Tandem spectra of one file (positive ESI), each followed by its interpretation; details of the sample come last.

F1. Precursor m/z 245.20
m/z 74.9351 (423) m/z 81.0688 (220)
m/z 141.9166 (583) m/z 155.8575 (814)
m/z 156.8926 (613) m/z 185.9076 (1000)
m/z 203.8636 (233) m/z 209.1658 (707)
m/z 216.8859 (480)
Reads as inorganic or metal-containing ion. This scan alone may not settle the call. (p = 0.78) The spectrum may be mixed. Elutes at 1155 s.

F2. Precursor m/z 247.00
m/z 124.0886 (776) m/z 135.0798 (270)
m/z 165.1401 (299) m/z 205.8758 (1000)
Reads as inorganic or metal-containing ion. This scan alone may not settle the call. (p = 0.78). Elutes at 1155 s.

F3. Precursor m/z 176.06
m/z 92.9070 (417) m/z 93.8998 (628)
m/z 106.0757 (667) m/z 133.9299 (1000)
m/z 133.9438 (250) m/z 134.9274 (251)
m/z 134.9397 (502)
Reads as inorganic or metal-containing ion. This scan alone may not settle the call. (p = 0.78). Elutes at 1155 s.

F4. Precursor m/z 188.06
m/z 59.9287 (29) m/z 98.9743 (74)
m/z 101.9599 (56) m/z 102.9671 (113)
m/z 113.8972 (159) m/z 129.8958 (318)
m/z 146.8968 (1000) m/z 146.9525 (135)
Reads as inorganic or metal-containing ion. (p = 0.80). Elutes at 1155 s.

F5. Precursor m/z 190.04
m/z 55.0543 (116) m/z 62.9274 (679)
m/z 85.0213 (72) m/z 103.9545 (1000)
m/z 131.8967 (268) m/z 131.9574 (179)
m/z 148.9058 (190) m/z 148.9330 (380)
Reads as inorganic or metal-containing ion. This scan alone may not settle the call. (p = 0.78). Elutes at 1155 s.

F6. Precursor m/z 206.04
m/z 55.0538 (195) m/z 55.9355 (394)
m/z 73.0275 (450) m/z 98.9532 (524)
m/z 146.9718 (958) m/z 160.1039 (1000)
Reads as inorganic or metal-containing ion. This scan alone may not settle the call. (p = 0.78). Elutes at 1155 s.

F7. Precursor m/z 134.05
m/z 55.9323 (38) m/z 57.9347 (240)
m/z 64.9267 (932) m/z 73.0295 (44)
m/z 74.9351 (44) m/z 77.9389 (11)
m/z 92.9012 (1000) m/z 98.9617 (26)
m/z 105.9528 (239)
Reads as inorganic or metal-containing ion. (p = 0.80). Elutes at 1155 s.

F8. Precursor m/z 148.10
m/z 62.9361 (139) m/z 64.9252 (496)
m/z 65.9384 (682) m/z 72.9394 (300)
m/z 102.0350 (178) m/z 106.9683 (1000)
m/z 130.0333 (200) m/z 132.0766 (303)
Reads as inorganic or metal-containing ion. This scan alone may not settle the call. (p = 0.78). Elutes at 1155 s.

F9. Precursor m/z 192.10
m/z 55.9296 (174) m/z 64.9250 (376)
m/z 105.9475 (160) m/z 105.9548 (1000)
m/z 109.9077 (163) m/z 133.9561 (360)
Reads as inorganic or metal-containing ion. This scan alone may not settle the call. (p = 0.78). Elutes at 1156 s.

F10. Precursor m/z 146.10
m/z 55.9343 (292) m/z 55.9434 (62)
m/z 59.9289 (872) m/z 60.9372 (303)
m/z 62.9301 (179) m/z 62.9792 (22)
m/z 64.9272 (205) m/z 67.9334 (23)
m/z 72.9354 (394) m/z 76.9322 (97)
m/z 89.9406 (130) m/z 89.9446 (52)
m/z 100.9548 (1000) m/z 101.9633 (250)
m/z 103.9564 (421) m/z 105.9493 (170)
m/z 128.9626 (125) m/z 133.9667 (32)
Reads as inorganic or metal-containing ion. (p = 0.80). Elutes at 1156 s.

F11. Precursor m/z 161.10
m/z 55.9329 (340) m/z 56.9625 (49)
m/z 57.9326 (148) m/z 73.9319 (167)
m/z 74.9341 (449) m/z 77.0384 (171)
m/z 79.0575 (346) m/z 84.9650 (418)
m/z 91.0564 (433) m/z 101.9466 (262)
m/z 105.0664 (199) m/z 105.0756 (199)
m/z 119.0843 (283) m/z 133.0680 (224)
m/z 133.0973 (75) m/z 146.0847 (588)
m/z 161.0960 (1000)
Reads as inorganic or metal-containing ion. This scan alone may not settle the call. (p = 0.78). Elutes at 1156 s.

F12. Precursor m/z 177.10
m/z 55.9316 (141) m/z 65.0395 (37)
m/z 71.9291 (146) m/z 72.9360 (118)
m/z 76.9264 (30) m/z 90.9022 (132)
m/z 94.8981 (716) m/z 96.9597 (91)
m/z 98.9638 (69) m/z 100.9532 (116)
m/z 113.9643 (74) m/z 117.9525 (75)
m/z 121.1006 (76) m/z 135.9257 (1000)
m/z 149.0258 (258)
Reads as inorganic or metal-containing ion. (p = 0.80). Elutes at 1156 s.

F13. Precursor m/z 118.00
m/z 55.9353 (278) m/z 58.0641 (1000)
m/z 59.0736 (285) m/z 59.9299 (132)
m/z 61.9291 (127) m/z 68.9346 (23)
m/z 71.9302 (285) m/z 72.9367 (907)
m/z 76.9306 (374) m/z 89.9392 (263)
Reads as inorganic or metal-containing ion. (p = 0.80). Elutes at 1156 s.

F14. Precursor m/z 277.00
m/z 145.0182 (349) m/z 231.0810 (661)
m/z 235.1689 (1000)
Reads as inorganic or metal-containing ion. This scan alone may not settle the call. (p = 0.78). Elutes at 1156 s.

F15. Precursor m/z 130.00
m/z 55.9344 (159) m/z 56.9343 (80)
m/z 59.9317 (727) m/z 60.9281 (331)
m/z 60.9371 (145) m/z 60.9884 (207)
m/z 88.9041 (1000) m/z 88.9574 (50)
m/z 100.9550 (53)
Reads as inorganic or metal-containing ion. (p = 0.80). Elutes at 1156 s.

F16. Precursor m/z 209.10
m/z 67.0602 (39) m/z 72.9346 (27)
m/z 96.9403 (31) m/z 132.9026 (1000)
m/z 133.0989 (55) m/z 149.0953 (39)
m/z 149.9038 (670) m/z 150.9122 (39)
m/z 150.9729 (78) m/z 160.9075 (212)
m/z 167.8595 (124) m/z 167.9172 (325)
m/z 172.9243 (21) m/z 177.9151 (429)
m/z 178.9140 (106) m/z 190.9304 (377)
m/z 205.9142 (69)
Reads as inorganic or metal-containing ion. (p = 0.80). Elutes at 1157 s.

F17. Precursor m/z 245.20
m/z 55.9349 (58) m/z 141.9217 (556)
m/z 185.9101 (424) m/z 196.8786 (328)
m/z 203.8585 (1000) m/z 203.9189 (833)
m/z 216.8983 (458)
Reads as inorganic or metal-containing ion. This scan alone may not settle the call. (p = 0.78). Elutes at 1157 s.

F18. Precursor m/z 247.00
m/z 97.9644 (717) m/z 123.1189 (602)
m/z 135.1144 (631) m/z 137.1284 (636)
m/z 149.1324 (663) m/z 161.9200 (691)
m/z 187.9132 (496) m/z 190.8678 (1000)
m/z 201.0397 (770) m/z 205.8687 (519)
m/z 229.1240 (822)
Reads as inorganic or metal-containing ion. This scan alone may not settle the call. (p = 0.78). Elutes at 1157 s.

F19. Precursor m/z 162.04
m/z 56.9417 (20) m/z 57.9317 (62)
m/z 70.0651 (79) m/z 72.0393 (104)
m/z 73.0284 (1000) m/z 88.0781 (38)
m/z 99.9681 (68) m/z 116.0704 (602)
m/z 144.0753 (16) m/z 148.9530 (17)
Not annotated. Elutes at 1157 s.

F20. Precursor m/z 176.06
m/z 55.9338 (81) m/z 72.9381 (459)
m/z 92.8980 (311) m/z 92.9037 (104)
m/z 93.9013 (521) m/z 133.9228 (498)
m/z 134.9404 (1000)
Reads as inorganic or metal-containing ion. This scan alone may not settle the call. (p = 0.78). Elutes at 1157 s.

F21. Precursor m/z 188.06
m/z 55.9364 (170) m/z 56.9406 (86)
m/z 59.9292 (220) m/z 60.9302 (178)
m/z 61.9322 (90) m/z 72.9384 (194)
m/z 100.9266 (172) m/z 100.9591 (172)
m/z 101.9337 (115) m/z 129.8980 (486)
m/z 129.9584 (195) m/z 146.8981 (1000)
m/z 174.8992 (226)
Reads as inorganic or metal-containing ion. (p = 0.80). Elutes at 1157 s.

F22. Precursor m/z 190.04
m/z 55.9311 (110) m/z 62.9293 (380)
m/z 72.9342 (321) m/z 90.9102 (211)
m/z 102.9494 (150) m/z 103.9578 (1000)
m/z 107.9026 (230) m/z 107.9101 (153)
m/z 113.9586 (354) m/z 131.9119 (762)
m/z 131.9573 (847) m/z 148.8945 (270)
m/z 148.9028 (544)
Reads as inorganic or metal-containing ion. This scan alone may not settle the call. (p = 0.78). Elutes at 1158 s.

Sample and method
Organism or sample type: Mus musculus
MS platform: ABI Sciex 5600 TripleTOF
Study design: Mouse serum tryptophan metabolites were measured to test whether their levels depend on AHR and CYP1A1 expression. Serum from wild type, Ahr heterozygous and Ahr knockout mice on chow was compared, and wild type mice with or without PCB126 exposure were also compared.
Genotype: wild type
Material: serum
Treatment: PCB126
Run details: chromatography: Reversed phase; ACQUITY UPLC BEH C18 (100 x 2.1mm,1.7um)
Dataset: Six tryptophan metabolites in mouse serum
